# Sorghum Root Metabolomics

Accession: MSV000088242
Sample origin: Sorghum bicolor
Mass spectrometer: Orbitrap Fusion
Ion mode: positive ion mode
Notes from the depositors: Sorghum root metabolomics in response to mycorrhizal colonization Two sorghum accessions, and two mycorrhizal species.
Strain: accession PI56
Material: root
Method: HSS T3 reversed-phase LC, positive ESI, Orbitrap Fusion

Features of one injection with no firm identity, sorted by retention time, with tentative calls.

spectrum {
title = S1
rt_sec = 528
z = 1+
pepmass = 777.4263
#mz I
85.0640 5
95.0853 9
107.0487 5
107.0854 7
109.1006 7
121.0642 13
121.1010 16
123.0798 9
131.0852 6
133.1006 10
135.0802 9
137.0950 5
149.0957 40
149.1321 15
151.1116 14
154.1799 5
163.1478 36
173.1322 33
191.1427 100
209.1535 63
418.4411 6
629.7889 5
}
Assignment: Fragments with one fitting formula: 173.1322 C13H17+, 163.1478 C12H19+, 151.1116 C10H15O+, 149.1321 C11H17+, 149.0957 C10H13O+, 135.0802 C9H11O+, 133.1006 C10H13+, 131.0852 C10H11+, 123.0798 C8H11O+, 121.1010 C9H13+, 121.0642 C8H9O+, 109.1006 C8H13+, 107.0854 C8H11+, 95.0853 C7H11+.

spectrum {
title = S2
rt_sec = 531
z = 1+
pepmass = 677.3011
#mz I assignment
85.0280 18 C4H5O2+
97.0278 10 C5H5O2+
99.0436 10 C5H7O2+
103.0384 16 C4H7O3+
107.0851 9 C8H11+
109.0279 28 C6H5O2+
121.0644 7 C8H9O+
121.1007 13 C9H13+
127.0385 100 C6H7O3+
133.1010 8 C10H13+
135.0800 9 C9H11O+
145.0490 22 C6H9O4+
149.0957 35 C10H13O+
149.1321 10 C11H17+
151.1115 11 C10H15O+
163.1476 17 C12H19+
173.1321 16 C13H17+
187.0596 16 C8H11O5+
191.1425 46 C13H19O+
209.1533 36 C13H21O2+
253.0714 9
271.0808 16 C12H15O7+
}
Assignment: Ion C31H49O16+, likely [M+H]+ of C31H48O16; structure open.

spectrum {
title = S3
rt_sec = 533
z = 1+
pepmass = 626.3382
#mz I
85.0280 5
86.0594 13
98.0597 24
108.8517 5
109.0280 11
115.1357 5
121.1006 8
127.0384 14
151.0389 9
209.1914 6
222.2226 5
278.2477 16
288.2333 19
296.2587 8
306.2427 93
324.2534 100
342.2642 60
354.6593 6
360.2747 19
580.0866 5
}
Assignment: Fragments with one fitting formula: 127.0384 C6H7O3+, 121.1006 C9H13+, 109.0280 C6H5O2+, 98.0597 C5H8NO+, 86.0594 C4H8NO+, 85.0280 C4H5O2+.

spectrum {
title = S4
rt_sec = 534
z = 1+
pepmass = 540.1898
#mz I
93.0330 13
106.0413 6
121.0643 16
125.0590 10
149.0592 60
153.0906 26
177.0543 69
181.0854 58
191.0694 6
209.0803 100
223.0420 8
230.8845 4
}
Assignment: Formula candidates: C19H35NNaO15+, score 0.43; C25H34NO10S+, score 0.36. Fragments with one fitting formula: 153.0906 C9H13O2+, 125.0590 C7H9O2+, 121.0643 C8H9O+, 93.0330 C6H5O+.

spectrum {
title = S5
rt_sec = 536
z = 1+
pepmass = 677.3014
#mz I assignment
85.0281 20 C4H5O2+
97.0280 8 C5H5O2+
99.0438 11 C5H7O2+
103.0385 15 C4H7O3+
107.0853 8 C8H11+
109.0281 28 C6H5O2+
121.1005 12 C9H13+
127.0386 100 C6H7O3+
135.0799 9 C9H11O+
145.0494 25 C6H9O4+
149.0958 45 C10H13O+
151.1113 14 C10H15O+
163.1480 16 C12H19+
169.0492 9 C8H9O4+
173.1320 17 C13H17+
187.0597 17 C8H11O5+
191.1428 43 C13H19O+
209.1535 33 C13H21O2+
229.0710 11 C10H13O6+
253.0720 8
271.0818 20
415.1248 8
}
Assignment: Ion C31H49O16+, likely [M+H]+ of C31H48O16; structure open.

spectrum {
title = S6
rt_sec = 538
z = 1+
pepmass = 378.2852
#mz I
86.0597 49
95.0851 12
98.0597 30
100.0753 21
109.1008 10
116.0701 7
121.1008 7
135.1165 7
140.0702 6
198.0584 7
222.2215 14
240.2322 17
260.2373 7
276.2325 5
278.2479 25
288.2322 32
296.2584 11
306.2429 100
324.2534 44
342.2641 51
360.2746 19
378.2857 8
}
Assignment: Ion C19H40NO6+, likely [M+H]+ of C19H39NO6; structure open.

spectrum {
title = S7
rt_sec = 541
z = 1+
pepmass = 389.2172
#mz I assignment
96.8563 3
121.1006 4
149.0958 100 C10H13O+
192.9296 3
230.1293 4
256.2780 3
316.7471 3
361.7074 3
}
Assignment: Ion formula probably C19H33O8+.
Chance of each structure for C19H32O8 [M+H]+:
- 0.22 9,13-Dihydroxy-4-megastigmen-3-one 9-glucoside, CC(CCC1C(CO)=CC(=O)CC1(C)C)OC1OC(CO)C(O)C(O)C1O
- 0.10 CC1=C(CCC(C)O)C(C)(C)C(OC2OC(CO)C(O)C(O)C2O)CC1=O
- 0.09 icariside B5, CC1=CC(=O)CC(C)(C)C1(O)CCC(C)OC1OC(CO)C(O)C(O)C1O
- 0.03 CC1=C(CCC(C)OC2OC(CO)C(O)C(O)C2O)C(C)(C)C(O)CC1=O
- 0.56 something else

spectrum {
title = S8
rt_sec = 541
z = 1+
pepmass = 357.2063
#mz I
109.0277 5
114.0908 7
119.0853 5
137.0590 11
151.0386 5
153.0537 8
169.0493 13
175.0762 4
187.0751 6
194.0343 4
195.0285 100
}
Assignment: Ion formula C22H29O4+; adduct and structure open. This scan alone may not settle the call. Much of the strong signal is not assigned to this ion.

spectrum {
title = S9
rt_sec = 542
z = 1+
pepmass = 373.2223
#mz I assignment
81.0697 5 C6H9+
83.0490 4
93.0696 4
95.0854 16 C7H11+
107.0854 12 C8H11+
109.0646 6 C7H9O+
109.1011 71 C8H13+
119.0854 25 C9H11+
121.1010 10 C9H13+
123.0803 11 C8H11O+
123.1167 7 C9H15+
133.1011 20 C10H13+
135.1167 100 C10H15+
137.0960 20 C9H13O+
149.1324 10 C11H17+
151.1117 11 C10H15O+
151.1481 17 C11H19+
153.1275 5 C10H17O+
165.1636 5 C12H21+
175.1482 54 C13H19+
193.1587 53 C13H21O+
211.1693 7 C13H23O2+
}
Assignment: Ion C19H33O7+, likely [M+H]+ of C19H32O7; structure open. Likely class: Fatty Acyls.
Chance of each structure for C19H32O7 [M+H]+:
- 0.12 CC1=CC(=O)CC(C)(C)C1CCC(C)OC1OC(CO)C(O)C(O)C1O
- 0.88 something else

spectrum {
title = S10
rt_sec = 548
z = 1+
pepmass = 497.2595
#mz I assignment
81.0694 14 C6H9+
95.0852 23 C7H11+
99.0799 6 C6H11O+
109.1007 12 C8H13+
111.1436 4
119.0849 4 C9H11+
127.0771 4
133.1011 7 C10H13+
135.1161 6 C10H15+
147.1166 7 C11H15+
151.1477 17 C11H19+
175.1478 62 C13H19+
193.1585 67 C13H21O+
211.1686 10 C13H23O2+
267.1928 5
285.1722 8
285.2061 100 C16H29O4+
393.1899 7 C21H29O7+
453.2113 15
}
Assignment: Ion C22H41O12+, likely [M+H]+ of C22H40O12; structure open. Likely class: Fatty Acyls.

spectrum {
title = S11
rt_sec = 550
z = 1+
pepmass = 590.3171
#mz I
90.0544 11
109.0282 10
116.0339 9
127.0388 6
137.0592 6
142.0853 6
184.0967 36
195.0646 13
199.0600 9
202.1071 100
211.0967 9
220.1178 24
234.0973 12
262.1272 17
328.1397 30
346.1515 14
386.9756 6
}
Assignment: Fragments with one fitting formula: 137.0592 C8H9O2+, 127.0388 C6H7O3+, 116.0339 C4H6NO3+, 109.0282 C6H5O2+, 90.0544 C3H8NO2+.

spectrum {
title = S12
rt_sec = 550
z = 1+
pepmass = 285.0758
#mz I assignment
239.0697 1
242.0572 16 C14H10O4+•
267.0650 9 C16H11O4+ (H2O lost)
270.0523 21 C15H10O5+•
285.0757 100 C16H13O5+ (precursor)
}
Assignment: [M+H]+ of C16H12O5; a weak lead is Acacetin, COc1ccc(-c2cc(=O)c3c(O)cc(O)cc3o2)cc1 or something close to it.
Chance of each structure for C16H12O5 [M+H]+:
- 0.21 Acacetin, COc1ccc(-c2cc(=O)c3c(O)cc(O)cc3o2)cc1
- 0.08 Genkwanin, COc1cc(O)c2c(=O)cc(-c3ccc(O)cc3)oc2c1
- 0.71 something else

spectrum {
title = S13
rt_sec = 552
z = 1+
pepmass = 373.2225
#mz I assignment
81.0694 5 C6H9+
83.0489 5 C5H7O+
95.0851 18 C7H11+
105.0693 5 C8H9+
107.0850 11 C8H11+
109.0644 6 C7H9O+
109.1007 65 C8H13+
119.0851 22 C9H11+
121.1007 11 C9H13+
123.0800 11 C8H11O+
123.1165 6 C9H15+
133.1008 18 C10H13+
135.1164 100 C10H15+
137.0593 5 C8H9O2+
137.0957 16 C9H13O+
149.1321 9 C11H17+
151.1115 9 C10H15O+
151.1478 16 C11H19+
153.1270 5 C10H17O+
175.1479 53 C13H19+
193.1583 48 C13H21O+
211.1688 7 C13H23O2+
}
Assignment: Ion C19H33O7+, likely [M+H]+ of C19H32O7; structure open. Likely class: Fatty Acyls.
Chance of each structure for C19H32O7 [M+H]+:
- 0.12 CC1=CC(=O)CC(C)(C)C1CCC(C)OC1OC(CO)C(O)C(O)C1O
- 0.88 something else

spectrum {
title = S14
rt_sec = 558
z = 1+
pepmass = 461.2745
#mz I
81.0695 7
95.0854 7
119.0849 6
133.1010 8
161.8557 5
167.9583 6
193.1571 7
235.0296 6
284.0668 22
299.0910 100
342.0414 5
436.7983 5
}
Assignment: Fragments with one fitting formula: 133.1010 C10H13+, 119.0849 C9H11+, 95.0854 C7H11+, 81.0695 C6H9+.

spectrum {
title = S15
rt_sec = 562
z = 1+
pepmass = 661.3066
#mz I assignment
85.0280 13 C4H5O2+
95.0853 13 C7H11+
97.0279 10 C5H5O2+
99.0439 7 C5H7O2+
103.0385 15 C4H7O3+
109.0279 28 C6H5O2+
109.1007 58 C8H13+
119.0850 29 C9H11+
121.1013 8 C9H13+
127.0386 92 C6H7O3+
133.1008 21 C10H13+
135.1164 100 C10H15+
137.0958 11 C9H13O+
145.0490 18 C6H9O4+
149.1324 10 C11H17+
151.1478 15 C11H19+
175.1478 75 C13H19+
187.0594 8 C8H11O5+
193.1584 86 C13H21O+
211.1690 32 C13H23O2+
253.0711 14
271.0814 18 C12H15O7+
}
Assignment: Ion C31H49O15+, likely [M+H]+ of C31H48O15; structure open.

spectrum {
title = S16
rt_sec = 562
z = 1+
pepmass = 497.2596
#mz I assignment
81.0698 12 C6H9+
85.0647 7 C5H9O+
95.0854 25 C7H11+
99.0802 8 C6H11O+
107.0854 7 C8H11+
109.0282 8 C6H5O2+
109.1010 12 C8H13+
119.0853 7 C9H11+
127.0388 23 C6H7O3+
133.1011 11 C10H13+
135.1167 6 C10H15+
147.1166 10 C11H15+
149.0960 7 C10H13O+
149.1323 11 C11H17+
151.1481 25 C11H19+
163.1479 6 C12H19+
175.1481 83 C13H19+
191.1433 8 C13H19O+
193.1586 100 C13H21O+
209.1535 9 C13H21O2+
211.1692 20 C13H23O2+
285.2061 62 C16H29O4+
}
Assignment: Ion C22H41O12+, likely [M+H]+ of C22H40O12; structure open.

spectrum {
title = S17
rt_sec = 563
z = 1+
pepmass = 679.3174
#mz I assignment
85.0280 14 C4H5O2+
95.0849 8 C7H11+
97.0282 11 C5H5O2+
103.0385 17 C4H7O3+
109.0280 28 C6H5O2+
109.1007 53 C8H13+
119.0849 26 C9H11+
121.1008 11 C9H13+
127.0386 95 C6H7O3+
135.1163 89 C10H15+
137.0957 15 C9H13O+
145.0490 19 C6H9O4+
151.1483 11 C11H19+
169.0491 9 C8H9O4+
175.1478 73 C13H19+
177.0551 10 C10H9O3+
187.0598 18 C8H11O5+
193.1584 100 C13H21O+
211.1690 50 C13H23O2+
253.0709 11
269.0815 10
271.0811 17 C12H15O7+
}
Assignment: Ion C31H51O16+, likely [M+H]+ of C31H50O16; structure open.

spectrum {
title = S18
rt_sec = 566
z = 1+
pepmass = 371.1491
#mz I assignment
107.0486 13 C7H7O+
133.0647 8 C9H9O+
159.0804 10 C11H11O+
161.0597 11 C10H9O2+
165.1273 17 C11H17O+
167.0702 100 C9H11O3+
175.0755 22 C11H11O2+
187.0754 28 C12H11O2+
199.0753 11 C13H11O2+
209.1536 14
221.0957 11 C16H13O+
233.0967 7
249.0916 18
261.0916 15
277.0859 8 C18H13O3+ (C3H10O3 lost)
278.0942 9
281.1180 23
289.0877 9
294.0885 7
306.0898 7
309.1124 7
326.1169 7
}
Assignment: Ion formula probably C21H23O6+.
Chance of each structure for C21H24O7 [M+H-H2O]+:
- 0.20 Simulanol, COc1cc(C2Oc3c(OC)cc(C=CCO)cc3C2CO)cc(OC)c1O
- 0.80 something else

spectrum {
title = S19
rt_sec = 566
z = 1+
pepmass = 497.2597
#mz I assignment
81.0695 14 C6H9+
85.0643 6 C5H9O+
95.0851 32 C7H11+
99.0803 4 C6H11O+
105.0695 5 C8H9+
107.0854 3
109.1007 8 C8H13+
113.0956 6 C7H13O+
119.0850 8 C9H11+
121.1011 5 C9H13+
133.1008 10 C10H13+
135.1167 5 C10H15+
141.0182 6 C6H5O4+
147.1165 9 C11H15+
149.1321 8 C11H17+
151.1477 32 C11H19+
165.1635 4
175.1478 82 C13H19+
193.1584 100 C13H21O+
211.1690 15 C13H23O2+
267.1947 4
285.2061 54 C16H29O4+
}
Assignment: Ion C22H41O12+, likely [M+H]+ of C22H40O12; structure open. Likely class: Fatty Acyls.

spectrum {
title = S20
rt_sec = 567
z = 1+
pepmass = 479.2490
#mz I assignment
81.0695 11 C6H9+
95.0851 28 C7H11+
109.1006 7 C8H13+
119.0850 7 C9H11+
125.1074 4
133.1008 10 C10H13+
135.1169 6 C10H15+
141.0182 7 C6H5O4+
147.1166 7 C11H15+
148.8322 4
149.1320 9 C11H17+
151.0386 100 C8H7O3+
151.1477 26 C11H19+
175.1479 79 C13H19+
175.2061 4
193.1583 83 C13H21O+
205.2534 4
211.1692 7 C13H23O2+
244.0576 4
277.7920 4
285.2053 19 C16H29O4+
348.3683 3
}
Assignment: Ion formula probably C22H39O11+. This ion alone may not settle the call.

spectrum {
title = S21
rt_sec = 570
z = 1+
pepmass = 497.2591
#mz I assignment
81.0698 10 C6H9+
83.0854 3
95.0854 32 C7H11+
99.0803 8 C6H11O+
105.0698 5 C8H9+
107.0853 3
109.1011 8 C8H13+
111.1168 4
113.0959 4
119.0855 8 C9H11+
121.1010 4
133.1011 8 C10H13+
135.1168 8 C10H15+
141.0182 6 C6H5O4+
147.1168 9 C11H15+
149.1326 7 C11H17+
151.1481 23 C11H19+
165.1638 3
175.1483 86 C13H19+
193.1588 100 C13H21O+
211.1694 13 C13H23O2+
285.2065 24
}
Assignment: Ion C22H41O12+, likely [M+H]+ of C22H40O12; structure open. Likely class: Fatty Acyls.

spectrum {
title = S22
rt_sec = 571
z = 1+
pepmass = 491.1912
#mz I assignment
119.0484 4 C8H7O+
137.0592 31 C8H9O2+
151.0748 41 C9H11O2+
157.0640 11 C11H9O+
161.0957 5 C11H13O+
163.0747 7 C10H11O2+
174.0685 5
189.0907 39 C12H13O2+
193.1012 6 C15H13+
221.0598 6 C15H9O2+
221.0957 22 C16H13O+
225.0908 6 C15H13O2+
249.0907 15 C17H13O2+
251.1069 6
253.0883 8
253.1222 100 C17H17O2+
253.1526 4
267.1008 8 C17H15O3+
272.1044 5
281.1170 18 C18H17O3+
285.1122 26 C17H17O4+
313.1437 10
}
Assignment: Ion formula probably C25H31O10+.
